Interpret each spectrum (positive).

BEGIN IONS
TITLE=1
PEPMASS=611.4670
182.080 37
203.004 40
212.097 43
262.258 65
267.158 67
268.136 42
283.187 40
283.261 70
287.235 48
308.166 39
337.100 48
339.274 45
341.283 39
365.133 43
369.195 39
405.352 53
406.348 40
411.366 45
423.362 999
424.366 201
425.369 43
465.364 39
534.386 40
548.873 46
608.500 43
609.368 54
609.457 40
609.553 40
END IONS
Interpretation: Likely formula C39H62O5 ([M+H]+, ion C39H63O5+). Likely class: Prenol lipids. This scan alone may not settle the call. Eluted at 6.2 min.
Peak assignments: 267.158 = C15H23O4+; 283.187 = C16H27O4+; 283.261 = C18H35O2+; 287.235 = C20H31O+; 423.362 = C30H47O+ (C9H16O4 lost)

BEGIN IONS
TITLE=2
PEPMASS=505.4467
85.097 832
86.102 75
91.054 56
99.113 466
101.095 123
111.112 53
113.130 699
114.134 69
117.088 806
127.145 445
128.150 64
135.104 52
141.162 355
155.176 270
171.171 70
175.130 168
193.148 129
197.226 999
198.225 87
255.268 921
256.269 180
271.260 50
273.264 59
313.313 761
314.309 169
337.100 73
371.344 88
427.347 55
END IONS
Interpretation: Best ion formula, uncertain: C29H61O6+. Some main peaks are unassigned, so the spectrum may be mixed. Eluted at 6.3 min.

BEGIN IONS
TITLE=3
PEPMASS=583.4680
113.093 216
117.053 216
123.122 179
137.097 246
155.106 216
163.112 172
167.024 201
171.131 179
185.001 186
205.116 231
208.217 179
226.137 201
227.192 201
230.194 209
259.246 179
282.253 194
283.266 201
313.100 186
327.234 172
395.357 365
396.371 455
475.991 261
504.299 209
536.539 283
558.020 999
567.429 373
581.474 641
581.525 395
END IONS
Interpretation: Best ion formula, uncertain: C38H63O4+. This scan alone may not settle the call. Some main peaks are unassigned, so the spectrum may be mixed. Eluted at 6.3 min.

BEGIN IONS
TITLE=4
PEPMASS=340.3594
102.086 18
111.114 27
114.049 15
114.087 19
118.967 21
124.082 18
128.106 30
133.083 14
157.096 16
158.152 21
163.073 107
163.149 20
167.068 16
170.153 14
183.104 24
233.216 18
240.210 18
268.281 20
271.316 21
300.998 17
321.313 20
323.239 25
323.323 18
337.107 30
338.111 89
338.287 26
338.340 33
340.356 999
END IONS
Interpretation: Best ion formula, uncertain: C22H46NO+. This scan alone may not settle the call. Eluted at 6.3 min.

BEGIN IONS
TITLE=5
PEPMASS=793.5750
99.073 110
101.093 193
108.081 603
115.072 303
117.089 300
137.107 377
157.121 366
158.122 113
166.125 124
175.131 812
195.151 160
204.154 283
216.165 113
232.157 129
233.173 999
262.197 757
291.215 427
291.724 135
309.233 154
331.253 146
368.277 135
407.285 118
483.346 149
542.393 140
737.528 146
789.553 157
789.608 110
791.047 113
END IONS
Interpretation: Best ion formula, uncertain: C46H82O8P+. Another ion of the same compound would help confirm this. Eluted at 6.3 min.
Peak assignments: 117.089 = C6H13O2+; 157.121 = C9H17O2+; 175.131 = C9H19O3+; 233.173 = C12H25O4+; 291.215 = C15H31O5+

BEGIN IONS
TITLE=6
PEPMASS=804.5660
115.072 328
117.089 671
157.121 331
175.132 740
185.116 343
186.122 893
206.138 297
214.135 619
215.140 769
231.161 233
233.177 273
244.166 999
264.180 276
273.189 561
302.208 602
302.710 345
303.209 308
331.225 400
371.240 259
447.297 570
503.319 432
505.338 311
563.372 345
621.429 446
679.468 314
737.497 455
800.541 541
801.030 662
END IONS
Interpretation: Best ion formula, uncertain: C45H79N3O7P+. Another ion of the same compound would help confirm this. Eluted at 6.4 min.
Peak assignments: 157.121 = C9H17O2+; 175.132 = C9H19O3+; 185.116 = C10H17O3+; 186.122 = C8H16N3O2+; 206.138 = C9H20NO4+; 503.319 = C25H48N2O6P+; 621.429 = C36H62O6P+ (C9H17N3O lost); 679.468 = C39H68O7P+ (C6H11N3 lost); 737.497 = C44H70N2O5P+ (CH9NO2 lost)

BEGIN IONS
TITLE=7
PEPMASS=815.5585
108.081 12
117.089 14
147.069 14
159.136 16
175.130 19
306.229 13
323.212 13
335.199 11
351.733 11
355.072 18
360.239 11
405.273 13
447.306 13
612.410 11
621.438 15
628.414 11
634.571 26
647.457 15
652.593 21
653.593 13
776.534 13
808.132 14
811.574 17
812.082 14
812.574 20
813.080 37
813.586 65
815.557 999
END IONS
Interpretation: Best ion formula, uncertain: C46H81NaO8P+. Another ion of the same compound would help confirm this. Eluted at 6.4 min.

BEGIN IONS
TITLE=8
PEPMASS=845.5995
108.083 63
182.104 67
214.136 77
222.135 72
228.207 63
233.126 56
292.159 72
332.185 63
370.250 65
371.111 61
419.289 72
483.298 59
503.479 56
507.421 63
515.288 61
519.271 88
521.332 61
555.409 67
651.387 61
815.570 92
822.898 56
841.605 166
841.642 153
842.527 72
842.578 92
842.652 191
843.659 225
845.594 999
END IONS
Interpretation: Best ion formula, uncertain: C44H86NaO13+. This scan alone may not settle the call. Eluted at 6.4 min.

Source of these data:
Organism: Homo sapiens
Acquired on: maXis
Clinical group: healthy
Material: skin
Project: DrugMetabolism
